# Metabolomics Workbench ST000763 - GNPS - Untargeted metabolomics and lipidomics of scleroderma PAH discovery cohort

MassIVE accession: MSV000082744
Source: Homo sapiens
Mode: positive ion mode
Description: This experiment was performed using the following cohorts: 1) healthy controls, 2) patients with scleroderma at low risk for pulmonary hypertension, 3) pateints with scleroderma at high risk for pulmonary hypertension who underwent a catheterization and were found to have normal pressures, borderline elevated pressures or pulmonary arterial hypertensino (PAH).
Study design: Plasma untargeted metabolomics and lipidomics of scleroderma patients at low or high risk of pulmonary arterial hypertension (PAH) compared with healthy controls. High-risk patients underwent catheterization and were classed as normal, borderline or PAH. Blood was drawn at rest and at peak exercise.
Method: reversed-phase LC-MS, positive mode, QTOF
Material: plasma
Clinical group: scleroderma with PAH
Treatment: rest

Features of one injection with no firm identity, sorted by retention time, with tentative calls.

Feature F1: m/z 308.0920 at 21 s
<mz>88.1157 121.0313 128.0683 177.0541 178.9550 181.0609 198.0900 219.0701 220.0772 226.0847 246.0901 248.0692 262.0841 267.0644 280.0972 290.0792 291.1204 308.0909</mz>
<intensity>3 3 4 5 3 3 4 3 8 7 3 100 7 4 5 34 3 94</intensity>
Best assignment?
Tentative formulas, best first: C10H18N3O6S+ (83% of fragment height).

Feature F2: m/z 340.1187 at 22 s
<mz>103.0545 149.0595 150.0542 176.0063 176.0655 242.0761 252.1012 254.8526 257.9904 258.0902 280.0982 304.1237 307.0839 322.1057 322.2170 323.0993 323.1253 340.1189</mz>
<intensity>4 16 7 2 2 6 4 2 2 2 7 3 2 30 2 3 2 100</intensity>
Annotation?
Ion formula probably C19H18NO5+. Estimated probability 0.80.
Annotated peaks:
103.0545: C8H7+
149.0595: C9H9O2+
150.0542: C8H8NO2+
252.1012: C16H14NO2+
258.0902: C18H12NO+
280.0982: C17H14NO3+
322.1057: C19H16NO4+
340.1189: precursor

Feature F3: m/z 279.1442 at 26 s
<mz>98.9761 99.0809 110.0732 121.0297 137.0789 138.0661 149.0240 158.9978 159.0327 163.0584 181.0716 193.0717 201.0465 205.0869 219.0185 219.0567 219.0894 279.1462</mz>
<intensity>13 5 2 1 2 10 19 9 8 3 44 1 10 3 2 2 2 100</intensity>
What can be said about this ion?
Likely Pentoxifylline, CC(=O)CCCCn1c(=O)c2c(ncn2C)n(C)c1=O (C13H18N4O3, [M+H]+). Class: Imidazopyrimidines. Estimated probability 0.72.
Annotated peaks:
99.0809: C6H11O+ (piece *CCCCC(C)=O)
138.0661: C6H8N3O+
149.0240: C8H5O3+
181.0716: C7H9N4O2+ (piece *n1c(=O)c2c(ncn2C)n(C)c1=O)
279.1462: precursor
Structure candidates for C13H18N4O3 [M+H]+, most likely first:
Pentoxifylline, CC(=O)CCCCn1c(=O)c2c(ncn2C)n(C)c1=O 72%
CC(=O)CCCCOc1nc(=O)n(C)c2ncn(C)c12 3%
other 25%

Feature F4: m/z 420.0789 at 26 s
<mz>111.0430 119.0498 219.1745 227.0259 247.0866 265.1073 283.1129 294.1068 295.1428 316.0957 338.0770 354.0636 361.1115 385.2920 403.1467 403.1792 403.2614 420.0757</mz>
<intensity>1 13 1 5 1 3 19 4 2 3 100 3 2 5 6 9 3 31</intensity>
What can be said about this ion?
Tentative formulas, best first: C17H23KN3O3S2+ (74% of fragment height). The first would be C17H23N3O3S2 as [M+K]+. If C17H23KN3O3S2+: fragments: 338.0770 C13H21KN3OS2+, 283.1129 C13H19N2O3S+, 119.0498 C8H7O+.

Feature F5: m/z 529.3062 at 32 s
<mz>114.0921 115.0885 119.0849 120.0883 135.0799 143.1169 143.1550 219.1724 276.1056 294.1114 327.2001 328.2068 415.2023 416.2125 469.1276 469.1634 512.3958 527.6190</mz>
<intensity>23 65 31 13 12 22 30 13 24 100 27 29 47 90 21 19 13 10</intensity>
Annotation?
Low-mass fragments fit 143.1550 C8H19N2+, 119.0849 C9H11+, 114.0921 C6H12NO+.

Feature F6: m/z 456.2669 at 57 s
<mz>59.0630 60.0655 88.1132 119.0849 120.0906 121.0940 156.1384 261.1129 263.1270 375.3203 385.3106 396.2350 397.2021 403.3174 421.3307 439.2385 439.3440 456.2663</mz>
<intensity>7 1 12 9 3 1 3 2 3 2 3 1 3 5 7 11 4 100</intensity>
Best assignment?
Low-mass fragments fit 119.0849 C9H11+.

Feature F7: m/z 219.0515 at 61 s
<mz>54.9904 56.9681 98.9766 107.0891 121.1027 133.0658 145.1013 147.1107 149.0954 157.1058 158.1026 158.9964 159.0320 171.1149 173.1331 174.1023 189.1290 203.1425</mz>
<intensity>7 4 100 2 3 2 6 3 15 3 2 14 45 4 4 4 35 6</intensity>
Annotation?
Neutral losses: C2H4O2 to 159.0320.

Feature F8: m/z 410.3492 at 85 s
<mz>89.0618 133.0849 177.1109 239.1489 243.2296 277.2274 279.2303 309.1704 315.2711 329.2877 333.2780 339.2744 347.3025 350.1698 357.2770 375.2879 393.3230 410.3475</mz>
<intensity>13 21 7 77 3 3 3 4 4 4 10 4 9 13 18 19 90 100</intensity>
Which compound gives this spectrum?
Ion formula probably C21H48NO6+. A better scan would help confirm this. Estimated probability 0.63.
Annotated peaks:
239.1489: C10H23O6+
393.3230: C21H45O6+
410.3475: precursor
Structure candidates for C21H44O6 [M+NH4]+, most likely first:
2-[2-[2-[2-(2-undecoxyethoxy)ethoxy]ethoxy]ethoxy]ethanol, CCCCCCCCCCCOCCOCCOCCOCCOCCO 24%
CCCCCCCCCC(C)OCCOCCOCCOCCOCCO 9%
CCCCCCCC(C)CCOCCOCCOCCOCCOCCO 4%
other 63%

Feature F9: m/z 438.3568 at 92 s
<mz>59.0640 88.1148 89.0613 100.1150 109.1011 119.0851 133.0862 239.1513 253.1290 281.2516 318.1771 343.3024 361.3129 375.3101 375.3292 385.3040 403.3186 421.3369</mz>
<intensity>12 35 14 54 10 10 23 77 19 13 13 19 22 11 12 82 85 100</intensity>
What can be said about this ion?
Ion formula probably C26H48NO4+. A better scan would help confirm this.

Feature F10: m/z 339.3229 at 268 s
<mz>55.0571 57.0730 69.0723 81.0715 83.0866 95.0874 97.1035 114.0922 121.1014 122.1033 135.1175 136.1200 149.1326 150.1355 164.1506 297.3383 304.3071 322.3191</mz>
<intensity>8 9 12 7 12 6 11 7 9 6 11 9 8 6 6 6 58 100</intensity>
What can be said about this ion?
Low-mass fragments fit 135.1175 C10H15+, 121.1014 C9H13+, 114.0922 C6H12NO+, 83.0866 C6H11+.

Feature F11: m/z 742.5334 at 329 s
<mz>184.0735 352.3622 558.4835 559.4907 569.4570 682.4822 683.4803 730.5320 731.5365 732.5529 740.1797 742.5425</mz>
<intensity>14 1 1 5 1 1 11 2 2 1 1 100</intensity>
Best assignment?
Ion formula probably C41H77NO8P+.

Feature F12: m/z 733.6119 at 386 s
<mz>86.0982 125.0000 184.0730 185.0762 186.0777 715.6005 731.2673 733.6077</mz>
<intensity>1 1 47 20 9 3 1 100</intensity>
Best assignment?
Ion formula probably C41H84N2O6P+. The selected precursor is its M+2 isotope peak. Estimated probability 0.85.

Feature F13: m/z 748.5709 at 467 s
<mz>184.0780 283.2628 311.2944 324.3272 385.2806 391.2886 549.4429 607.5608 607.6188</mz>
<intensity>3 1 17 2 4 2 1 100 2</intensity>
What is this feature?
Tentative formulas, best first: C41H84NO6P2+ (100% of fragment height).

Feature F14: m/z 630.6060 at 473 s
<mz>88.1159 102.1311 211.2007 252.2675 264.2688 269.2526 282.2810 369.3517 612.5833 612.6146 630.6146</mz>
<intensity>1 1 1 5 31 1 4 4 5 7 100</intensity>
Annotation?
Tentative formulas, best first: C38H80NO5+ (50% of fragment height).

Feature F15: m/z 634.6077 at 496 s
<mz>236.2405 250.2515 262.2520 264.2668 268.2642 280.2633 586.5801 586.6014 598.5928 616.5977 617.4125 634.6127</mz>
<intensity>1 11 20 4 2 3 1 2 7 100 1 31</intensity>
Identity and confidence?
Ion formula probably C41H80NO3+. A better scan would help confirm this.

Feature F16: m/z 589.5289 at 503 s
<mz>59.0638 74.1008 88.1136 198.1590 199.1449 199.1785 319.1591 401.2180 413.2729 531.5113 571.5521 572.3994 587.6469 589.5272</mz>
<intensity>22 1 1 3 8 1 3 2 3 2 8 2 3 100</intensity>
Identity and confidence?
Ion formula probably C37H69N2O3+. This ion alone may not settle the call.

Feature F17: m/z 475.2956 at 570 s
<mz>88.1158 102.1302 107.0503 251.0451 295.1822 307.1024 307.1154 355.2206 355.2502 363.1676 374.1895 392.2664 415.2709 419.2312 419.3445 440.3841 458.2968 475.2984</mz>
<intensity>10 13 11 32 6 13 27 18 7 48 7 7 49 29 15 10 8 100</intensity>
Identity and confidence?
Ion formula probably C28H44O4P+. This spectrum alone may not be enough to confirm it.

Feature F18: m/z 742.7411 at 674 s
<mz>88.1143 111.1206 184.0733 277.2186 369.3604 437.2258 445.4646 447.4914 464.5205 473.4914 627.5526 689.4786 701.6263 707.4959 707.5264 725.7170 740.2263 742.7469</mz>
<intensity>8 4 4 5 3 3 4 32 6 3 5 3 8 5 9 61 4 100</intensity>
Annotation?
Ion formula probably C50H96NO2+. Estimated probability 0.78.
Annotated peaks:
447.4914: C32H63+
464.5205: C32H66N+
725.7170: C50H93O2+
742.7469: precursor

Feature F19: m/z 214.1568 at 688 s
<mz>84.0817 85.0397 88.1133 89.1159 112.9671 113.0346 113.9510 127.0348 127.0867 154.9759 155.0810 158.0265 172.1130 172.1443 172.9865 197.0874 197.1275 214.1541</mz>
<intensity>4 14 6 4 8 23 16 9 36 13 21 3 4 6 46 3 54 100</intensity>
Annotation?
Low-mass fragments fit 113.0346 C4H5N2O2+, 85.0397 C3H5N2O+, 84.0817 C5H10N+.

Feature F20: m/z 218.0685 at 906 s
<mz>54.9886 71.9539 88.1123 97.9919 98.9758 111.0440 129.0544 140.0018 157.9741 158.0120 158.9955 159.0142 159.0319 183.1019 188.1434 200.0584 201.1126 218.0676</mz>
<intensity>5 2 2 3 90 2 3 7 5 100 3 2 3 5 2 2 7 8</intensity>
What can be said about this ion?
Likely calcium adduct ion: CaC7H16NO4+. Estimated probability 0.62.

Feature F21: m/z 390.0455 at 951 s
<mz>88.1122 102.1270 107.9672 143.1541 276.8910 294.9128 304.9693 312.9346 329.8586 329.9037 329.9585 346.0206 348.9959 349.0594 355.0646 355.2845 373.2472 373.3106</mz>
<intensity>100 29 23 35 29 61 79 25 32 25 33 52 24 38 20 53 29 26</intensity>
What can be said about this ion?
Low-mass fragments fit 143.1541 C8H19N2+, 102.1270 C6H16N+, 88.1122 C5H14N+.

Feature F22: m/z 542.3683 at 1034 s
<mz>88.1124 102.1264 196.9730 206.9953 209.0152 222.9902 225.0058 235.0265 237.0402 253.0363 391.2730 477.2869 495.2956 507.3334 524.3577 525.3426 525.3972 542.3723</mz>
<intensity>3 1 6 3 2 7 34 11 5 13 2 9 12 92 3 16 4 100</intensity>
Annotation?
Neutral losses: NH3 to 525.3426, H2O + NH3 to 507.3334.
